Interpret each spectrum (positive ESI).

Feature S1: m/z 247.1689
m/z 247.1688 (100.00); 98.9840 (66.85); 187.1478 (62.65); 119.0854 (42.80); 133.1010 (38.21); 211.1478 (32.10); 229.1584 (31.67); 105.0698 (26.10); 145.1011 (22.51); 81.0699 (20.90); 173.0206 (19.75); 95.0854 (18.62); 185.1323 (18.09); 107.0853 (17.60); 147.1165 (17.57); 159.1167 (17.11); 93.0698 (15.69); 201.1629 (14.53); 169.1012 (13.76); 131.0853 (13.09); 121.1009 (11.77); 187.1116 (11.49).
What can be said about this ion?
Composition C16H23O2+; not identified further. Retention 5.7 min.
Assigned peaks: 247.1688 C16H23O2+ (precursor); 229.1584 C16H21O+ (H2O lost); 211.1478 C16H19+ (2 H2O lost); 201.1629 C15H21+ (CH2O2 lost); 187.1478 C14H19+ (C2H4O2 lost); 187.1116 C13H15O+ (C3H8O lost); 185.1323 C14H17+ (C2H6O2 lost); 169.1012 C13H13+ (C3H10O2 lost); 159.1167 C12H15+ (C4H8O2 lost); 147.1165 C11H15+; 145.1011 C11H13+; 133.1010 C10H13+; 131.0853 C10H11+; 121.1009 C9H13+; 119.0854 C9H11+; 107.0853 C8H11+; 105.0698 C8H9+; 95.0854 C7H11+; 93.0698 C7H9+; 81.0699 C6H9+

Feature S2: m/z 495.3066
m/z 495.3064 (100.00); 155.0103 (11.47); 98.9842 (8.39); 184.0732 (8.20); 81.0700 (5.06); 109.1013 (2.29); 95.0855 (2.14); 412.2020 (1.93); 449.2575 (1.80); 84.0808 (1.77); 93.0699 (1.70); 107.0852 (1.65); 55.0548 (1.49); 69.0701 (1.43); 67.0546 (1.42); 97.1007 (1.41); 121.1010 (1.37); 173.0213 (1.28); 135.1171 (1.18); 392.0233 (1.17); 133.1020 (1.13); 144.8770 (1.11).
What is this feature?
By mass alone: 135.1171 C10H15+, 121.1010 C9H13+, 109.1013 C8H13+, 107.0852 C8H11+, 97.1007 C7H13+, 95.0855 C7H11+, 93.0699 C7H9+, 84.0808 C5H10N+, 81.0700 C6H9+, 69.0701 C5H9+, 67.0546 C5H7+, 55.0548 C4H7+. Commonly read as 84.0808 (lysine or pipecolate immonium), though other structures fit. Formula: undetermined. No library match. Retention 5.7 min.

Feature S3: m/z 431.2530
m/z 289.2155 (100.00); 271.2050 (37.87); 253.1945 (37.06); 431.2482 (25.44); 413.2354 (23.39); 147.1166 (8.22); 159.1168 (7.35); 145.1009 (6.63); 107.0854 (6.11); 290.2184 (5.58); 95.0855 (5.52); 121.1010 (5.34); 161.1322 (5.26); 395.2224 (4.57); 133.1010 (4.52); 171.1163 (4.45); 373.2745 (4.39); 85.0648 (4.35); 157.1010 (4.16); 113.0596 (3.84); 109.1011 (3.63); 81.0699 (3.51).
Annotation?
Candidate ion formulas, none certain: C24H35N2O5+ 0.50. If C24H35N2O5+: peaks explained: 289.2155 C19H29O2+, 271.2050 C19H27O+, 253.1945 C19H25+, 171.1163 C13H15+, 161.1322 C12H17+, 159.1168 C12H15+, 157.1010 C12H13+, 147.1166 C11H15+, 145.1009 C11H13+, 133.1010 C10H13+, 121.1010 C9H13+, 107.0854 C8H11+, 95.0855 C7H11+, 85.0648 C5H9O+. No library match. Retention 5.8 min.

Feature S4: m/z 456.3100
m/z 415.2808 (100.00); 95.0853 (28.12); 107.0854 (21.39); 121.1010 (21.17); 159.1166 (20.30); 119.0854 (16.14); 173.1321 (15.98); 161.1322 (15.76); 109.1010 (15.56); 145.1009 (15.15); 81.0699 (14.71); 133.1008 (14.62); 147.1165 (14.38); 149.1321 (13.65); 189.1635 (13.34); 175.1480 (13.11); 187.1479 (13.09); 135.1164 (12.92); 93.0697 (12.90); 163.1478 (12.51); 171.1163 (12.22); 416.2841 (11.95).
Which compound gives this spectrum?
Best ion formula, uncertain: C28H42NO4+. Retention 5.8 min.
Assigned peaks: 189.1635 C14H21+; 187.1479 C14H19+; 175.1480 C13H19+; 173.1321 C13H17+; 171.1163 C13H15+; 163.1478 C12H19+; 161.1322 C12H17+; 159.1166 C12H15+; 149.1321 C11H17+; 147.1165 C11H15+; 145.1009 C11H13+; 135.1164 C10H15+; 133.1008 C10H13+; 121.1010 C9H13+; 119.0854 C9H11+; 109.1010 C8H13+; 107.0854 C8H11+; 95.0853 C7H11+; 93.0697 C7H9+; 81.0699 C6H9+

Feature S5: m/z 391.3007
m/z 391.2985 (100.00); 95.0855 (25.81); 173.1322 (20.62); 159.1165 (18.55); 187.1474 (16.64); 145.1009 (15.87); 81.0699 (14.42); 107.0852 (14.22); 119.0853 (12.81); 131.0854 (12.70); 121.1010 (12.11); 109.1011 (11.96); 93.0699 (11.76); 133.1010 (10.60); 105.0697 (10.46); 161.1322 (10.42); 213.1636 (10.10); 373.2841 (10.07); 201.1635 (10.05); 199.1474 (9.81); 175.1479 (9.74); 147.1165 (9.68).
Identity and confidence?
Best ion formula, uncertain: C28H39O+. This ion alone may not settle the call. Retention 5.8 min.
Assigned peaks: 391.2985 C28H39O+ (precursor); 213.1636 C16H21+; 201.1635 C15H21+; 199.1474 C15H19+; 187.1474 C14H19+; 175.1479 C13H19+; 173.1322 C13H17+; 161.1322 C12H17+; 159.1165 C12H15+; 147.1165 C11H15+; 145.1009 C11H13+; 133.1010 C10H13+; 131.0854 C10H11+; 121.1010 C9H13+; 119.0853 C9H11+; 109.1011 C8H13+; 107.0852 C8H11+; 105.0697 C8H9+; 95.0855 C7H11+; 93.0699 C7H9+; 81.0699 C6H9+

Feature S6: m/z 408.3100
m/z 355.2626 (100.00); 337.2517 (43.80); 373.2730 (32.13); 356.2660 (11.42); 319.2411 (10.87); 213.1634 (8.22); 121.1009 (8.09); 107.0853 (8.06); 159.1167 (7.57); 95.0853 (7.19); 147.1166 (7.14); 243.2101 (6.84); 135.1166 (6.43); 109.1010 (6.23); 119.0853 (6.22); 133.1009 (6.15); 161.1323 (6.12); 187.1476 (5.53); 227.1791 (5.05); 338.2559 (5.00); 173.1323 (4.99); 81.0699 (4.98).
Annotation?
Tentatively 7alpha-hydroxy-3-oxo-5beta-cholan-24-oate, CC(CCC(=O)O)C1CCC2C3C(O)CC4CC(=O)CCC4(C)C3CCC12C or a related isomer (C24H38O4, [M+NH4]+). Likely class: Steroids and steroid derivatives. Retention 5.8 min.
Structure candidates for C24H38O4 [M+NH4]+, most likely first: Apocholic acid, CC(CCC(=O)O)C1CCC2=C3CCC4CC(O)CCC4(C)C3CC(O)C21C 30%; 7alpha-hydroxy-3-oxo-5beta-cholan-24-oate, CC(CCC(=O)O)C1CCC2C3C(O)CC4CC(=O)CCC4(C)C3CCC12C 12%; other 58%
Assigned peaks: 373.2730 C24H37O3+ (H2O + NH3 lost); 355.2626 C24H35O2+ (2 H2O + NH3 lost); 337.2517 C24H33O+ (H9NO3 lost); 319.2411 C24H31+ (H11NO4 lost); 243.2101 C18H27+; 213.1634 C16H21+; 187.1476 C14H19+; 173.1323 C13H17+; 161.1323 C12H17+; 159.1167 C12H15+; 147.1166 C11H15+; 135.1166 C10H15+; 133.1009 C10H13+; 121.1009 C9H13+; 119.0853 C9H11+; 109.1010 C8H13+; 107.0853 C8H11+; 95.0853 C7H11+; 81.0699 C6H9+

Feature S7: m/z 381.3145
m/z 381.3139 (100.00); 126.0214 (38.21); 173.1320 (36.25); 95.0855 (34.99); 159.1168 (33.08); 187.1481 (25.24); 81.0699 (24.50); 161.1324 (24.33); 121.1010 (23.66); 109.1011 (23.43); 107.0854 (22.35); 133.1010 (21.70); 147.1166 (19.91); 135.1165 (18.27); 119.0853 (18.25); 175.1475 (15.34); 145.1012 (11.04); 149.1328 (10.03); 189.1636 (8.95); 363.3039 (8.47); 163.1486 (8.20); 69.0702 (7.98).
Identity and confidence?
Composition C27H41O+; not identified further. Retention 5.8 min.
Assigned peaks: 381.3139 C27H41O+ (precursor); 363.3039 C27H39+ (H2O lost); 189.1636 C14H21+; 187.1481 C14H19+; 175.1475 C13H19+; 173.1320 C13H17+; 163.1486 C12H19+; 161.1324 C12H17+; 159.1168 C12H15+; 149.1328 C11H17+; 147.1166 C11H15+; 145.1012 C11H13+; 135.1165 C10H15+; 133.1010 C10H13+; 121.1010 C9H13+; 119.0853 C9H11+; 109.1011 C8H13+; 107.0854 C8H11+; 95.0855 C7H11+; 81.0699 C6H9+; 69.0702 C5H9+

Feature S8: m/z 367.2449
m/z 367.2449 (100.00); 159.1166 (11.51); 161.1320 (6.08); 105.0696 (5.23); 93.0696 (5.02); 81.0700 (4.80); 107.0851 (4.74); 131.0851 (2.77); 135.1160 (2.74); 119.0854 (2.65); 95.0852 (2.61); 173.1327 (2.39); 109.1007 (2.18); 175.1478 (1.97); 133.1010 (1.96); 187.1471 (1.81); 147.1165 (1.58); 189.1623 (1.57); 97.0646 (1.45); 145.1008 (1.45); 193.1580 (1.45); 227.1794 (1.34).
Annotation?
By mass alone: 173.1327 C13H17+, 161.1320 C12H17+, 159.1166 C12H15+, 147.1165 C11H15+, 145.1008 C11H13+, 135.1160 C10H15+, 133.1010 C10H13+, 131.0851 C10H11+, 119.0854 C9H11+, 109.1007 C8H13+, 107.0851 C8H11+, 105.0696 C8H9+, 97.0646 C6H9O+, 95.0852 C7H11+, 93.0696 C7H9+, 81.0700 C6H9+. Candidate ion formulas, none certain: C19H36NaO5+ 0.11. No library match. Retention 5.8 min.

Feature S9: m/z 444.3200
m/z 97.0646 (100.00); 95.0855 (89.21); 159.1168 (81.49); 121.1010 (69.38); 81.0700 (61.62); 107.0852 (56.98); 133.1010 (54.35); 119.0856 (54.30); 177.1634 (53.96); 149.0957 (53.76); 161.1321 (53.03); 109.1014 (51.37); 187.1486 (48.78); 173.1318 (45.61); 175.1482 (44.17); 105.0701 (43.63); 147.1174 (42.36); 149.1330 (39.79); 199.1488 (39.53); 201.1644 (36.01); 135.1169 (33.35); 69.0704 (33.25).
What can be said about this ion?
Best ion formula, uncertain: C28H43O4+. The selected precursor is its M+1 isotope peak. Retention 5.8 min.

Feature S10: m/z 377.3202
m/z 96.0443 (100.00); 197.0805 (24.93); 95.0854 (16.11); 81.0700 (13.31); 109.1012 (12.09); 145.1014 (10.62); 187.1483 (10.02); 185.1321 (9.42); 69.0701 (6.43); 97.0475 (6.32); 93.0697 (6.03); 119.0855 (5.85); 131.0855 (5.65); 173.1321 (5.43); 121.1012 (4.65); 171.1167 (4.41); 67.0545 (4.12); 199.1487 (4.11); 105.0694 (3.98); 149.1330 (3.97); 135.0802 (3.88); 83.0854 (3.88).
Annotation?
Best ion formula, uncertain: C28H41+. This scan alone may not settle the call. Retention 5.8 min.

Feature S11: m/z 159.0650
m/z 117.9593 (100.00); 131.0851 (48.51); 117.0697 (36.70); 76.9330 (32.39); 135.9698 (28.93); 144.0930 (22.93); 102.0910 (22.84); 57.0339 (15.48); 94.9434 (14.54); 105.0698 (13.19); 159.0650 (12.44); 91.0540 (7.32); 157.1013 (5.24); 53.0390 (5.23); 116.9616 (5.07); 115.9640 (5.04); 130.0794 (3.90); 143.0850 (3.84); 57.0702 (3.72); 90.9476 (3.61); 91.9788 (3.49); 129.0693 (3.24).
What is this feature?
Reads as inorganic or metal-containing ion. This scan alone may not settle the call. Retention 5.9 min.

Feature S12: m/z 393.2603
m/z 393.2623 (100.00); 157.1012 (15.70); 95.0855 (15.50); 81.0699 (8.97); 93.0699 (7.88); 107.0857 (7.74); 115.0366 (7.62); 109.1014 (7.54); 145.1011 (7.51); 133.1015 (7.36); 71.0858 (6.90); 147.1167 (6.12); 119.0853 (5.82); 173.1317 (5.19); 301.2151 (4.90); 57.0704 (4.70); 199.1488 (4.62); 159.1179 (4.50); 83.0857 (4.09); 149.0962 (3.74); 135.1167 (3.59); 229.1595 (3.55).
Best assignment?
Best ion formula, uncertain: C21H38NaO5+. This ion alone may not settle the call. Retention 5.9 min.
Assigned peaks: 393.2623 C21H38NaO5+ (precursor); 301.2151 C20H29O2+ (CH9NaO3 lost); 199.1488 C15H19+; 173.1317 C13H17+; 157.1012 C12H13+; 149.0962 C10H13O+; 147.1167 C11H15+; 145.1011 C11H13+; 135.1167 C10H15+; 133.1015 C10H13+; 119.0853 C9H11+; 115.0366 C3H8NaO3+; 109.1014 C8H13+; 107.0857 C8H11+; 95.0855 C7H11+; 93.0699 C7H9+; 83.0857 C6H11+; 81.0699 C6H9+; 71.0858 C5H11+; 57.0704 C4H9+

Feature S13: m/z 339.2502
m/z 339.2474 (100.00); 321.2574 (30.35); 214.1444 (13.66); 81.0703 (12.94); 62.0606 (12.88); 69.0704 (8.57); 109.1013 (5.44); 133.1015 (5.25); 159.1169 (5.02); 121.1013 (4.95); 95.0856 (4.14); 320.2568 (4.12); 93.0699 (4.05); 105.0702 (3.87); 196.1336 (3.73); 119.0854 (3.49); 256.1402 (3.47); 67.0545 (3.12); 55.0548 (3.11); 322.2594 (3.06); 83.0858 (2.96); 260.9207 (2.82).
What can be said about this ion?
By mass alone: 133.1015 C10H13+, 121.1013 C9H13+, 119.0854 C9H11+, 109.1013 C8H13+, 105.0702 C8H9+, 95.0856 C7H11+, 93.0699 C7H9+, 83.0858 C6H11+, 81.0703 C6H9+, 69.0704 C5H9+, 67.0545 C5H7+, 62.0606 C2H8NO+, 55.0548 C4H7+. Formula: undetermined. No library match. Retention 5.9 min.

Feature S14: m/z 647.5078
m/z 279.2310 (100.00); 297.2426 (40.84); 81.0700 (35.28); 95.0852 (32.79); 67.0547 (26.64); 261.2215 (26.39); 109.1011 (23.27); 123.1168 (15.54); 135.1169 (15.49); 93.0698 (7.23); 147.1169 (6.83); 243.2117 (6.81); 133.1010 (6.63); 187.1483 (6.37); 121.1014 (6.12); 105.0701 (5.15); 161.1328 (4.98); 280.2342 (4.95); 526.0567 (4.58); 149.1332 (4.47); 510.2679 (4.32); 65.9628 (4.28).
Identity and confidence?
Candidate ion formulas, none certain: C36H71O9+ 0.86. Top candidate: [M+H]+ of C36H70O9. If C36H71O9+: assigned ions: 297.2426 C18H33O3+, 279.2310 C18H31O2+, 261.2215 C18H29O+, 187.1483 C14H19+, 161.1328 C12H17+, 149.1332 C11H17+, 147.1169 C11H15+, 135.1169 C10H15+, 133.1010 C10H13+, 123.1168 C9H15+, 121.1014 C9H13+, 109.1011 C8H13+, 105.0701 C8H9+, 95.0852 C7H11+, 93.0698 C7H9+, 81.0700 C6H9+, 67.0547 C5H7+. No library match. Retention 5.9 min.

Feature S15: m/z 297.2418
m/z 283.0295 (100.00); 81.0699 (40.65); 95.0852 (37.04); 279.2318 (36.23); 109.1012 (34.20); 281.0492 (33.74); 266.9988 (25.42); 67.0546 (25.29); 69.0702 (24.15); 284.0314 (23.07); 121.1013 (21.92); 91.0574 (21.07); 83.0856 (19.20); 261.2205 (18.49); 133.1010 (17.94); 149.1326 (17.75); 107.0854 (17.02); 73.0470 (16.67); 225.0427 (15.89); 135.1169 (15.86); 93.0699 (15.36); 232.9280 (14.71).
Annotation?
Composition C18H33O3+; not identified further. Retention 5.9 min.
Assigned peaks: 279.2318 C18H31O2+ (H2O lost); 261.2205 C18H29O+ (2 H2O lost); 149.1326 C11H17+; 135.1169 C10H15+; 133.1010 C10H13+; 121.1013 C9H13+; 109.1012 C8H13+; 107.0854 C8H11+; 95.0852 C7H11+; 93.0699 C7H9+; 83.0856 C6H11+; 81.0699 C6H9+; 69.0702 C5H9+; 67.0546 C5H7+

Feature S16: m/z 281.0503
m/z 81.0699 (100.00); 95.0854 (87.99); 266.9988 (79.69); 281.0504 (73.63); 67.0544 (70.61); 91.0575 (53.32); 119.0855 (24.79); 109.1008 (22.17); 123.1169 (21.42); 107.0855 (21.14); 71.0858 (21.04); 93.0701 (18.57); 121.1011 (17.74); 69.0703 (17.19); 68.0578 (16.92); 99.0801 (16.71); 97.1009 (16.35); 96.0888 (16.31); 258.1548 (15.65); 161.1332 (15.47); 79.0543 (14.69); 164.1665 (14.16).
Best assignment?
Reads as siloxane background ion. This scan alone may not settle the call. Retention 5.9 min.

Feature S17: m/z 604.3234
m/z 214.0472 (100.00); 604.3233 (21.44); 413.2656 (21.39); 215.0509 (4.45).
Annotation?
Best ion formula, uncertain: C34H47NNaO7+. Retention 5.9 min.
Structure candidates for C34H47NO7 [M+Na]+, most likely first: CC(CCC(=O)O)C1CCC2C3C(O)CC4CC(OC(=O)CC5C(=O)Nc6ccccc65)CCC4(C)C3CC(O)C12C (in silico) 23%; other 77%
Assigned peaks: 604.3233 C34H47NNaO7+ (precursor); 413.2656 C24H38NaO4+; 214.0472 C10H9NNaO3+

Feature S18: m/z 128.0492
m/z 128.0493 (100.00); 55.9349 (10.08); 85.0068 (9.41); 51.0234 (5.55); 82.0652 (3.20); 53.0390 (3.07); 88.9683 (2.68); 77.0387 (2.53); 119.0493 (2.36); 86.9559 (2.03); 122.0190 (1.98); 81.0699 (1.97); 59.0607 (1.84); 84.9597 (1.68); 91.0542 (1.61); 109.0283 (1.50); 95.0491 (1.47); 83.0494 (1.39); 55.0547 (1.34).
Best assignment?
Composition C9H6N+; not identified further. This ion alone may not settle the call. Retention 5.9 min.

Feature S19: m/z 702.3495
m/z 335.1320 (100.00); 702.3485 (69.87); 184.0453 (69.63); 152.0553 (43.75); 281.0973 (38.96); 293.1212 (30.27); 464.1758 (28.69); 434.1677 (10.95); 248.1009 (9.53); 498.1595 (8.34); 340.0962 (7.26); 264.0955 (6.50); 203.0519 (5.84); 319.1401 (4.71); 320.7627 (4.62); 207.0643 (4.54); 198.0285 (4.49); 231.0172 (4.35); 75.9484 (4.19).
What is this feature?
C33H53N5NaO8S+; most likely C33H53N5O8S as [M+Na]+. No structure assigned. This scan alone may not settle the call. Retention 5.9 min.
Assigned peaks: 702.3485 C33H53N5NaO8S+ (precursor); 264.0955 C10H15N3NaO4+; 248.1009 C10H15N3NaO3+; 152.0553 C4H10NO5+

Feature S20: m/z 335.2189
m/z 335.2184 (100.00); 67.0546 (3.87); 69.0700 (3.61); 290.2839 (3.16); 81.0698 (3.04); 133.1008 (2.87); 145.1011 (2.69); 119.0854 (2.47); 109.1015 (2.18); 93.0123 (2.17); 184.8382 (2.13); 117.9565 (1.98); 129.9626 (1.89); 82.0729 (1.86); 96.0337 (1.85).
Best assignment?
C18H32NaO4+; most likely C18H32O4 as [M+Na]+. No structure assigned. This scan alone may not settle the call. Retention 5.9 min.
Assigned peaks: 335.2184 C18H32NaO4+ (precursor); 145.1011 C11H13+; 133.1008 C10H13+; 119.0854 C9H11+; 109.1015 C8H13+; 81.0698 C6H9+; 69.0700 C5H9+; 67.0546 C5H7+

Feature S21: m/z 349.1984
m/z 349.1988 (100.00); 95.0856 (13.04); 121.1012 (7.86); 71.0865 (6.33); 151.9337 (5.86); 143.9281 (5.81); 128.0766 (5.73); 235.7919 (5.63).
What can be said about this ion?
Best ion formula, uncertain: C18H30NaO5+. Possibly formed in the source. Retention 6.0 min.

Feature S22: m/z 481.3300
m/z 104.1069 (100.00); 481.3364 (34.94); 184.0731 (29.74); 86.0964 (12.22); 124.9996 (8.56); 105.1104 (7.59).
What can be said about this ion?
By mass alone: 104.1069 C5H14NO+, 86.0964 C5H12N+. Commonly read as 104.1069 (choline), though other structures fit. Formula: undetermined. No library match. Retention 6.0 min.

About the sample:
Organism: Mus musculus
MS platform: Q Exactive
Run details: strain: C57BL/6N; extract: methanol-water (1:1); sleep: ad libitum; time: pre sleep deprivation; latitude and longitude as deposited: 42.06 N, 87.67 W; treatment: BBS (control); material: stool; method: C18 reverse phase, positive mode, Q Exactive
Data set: ONR Primary - Stool
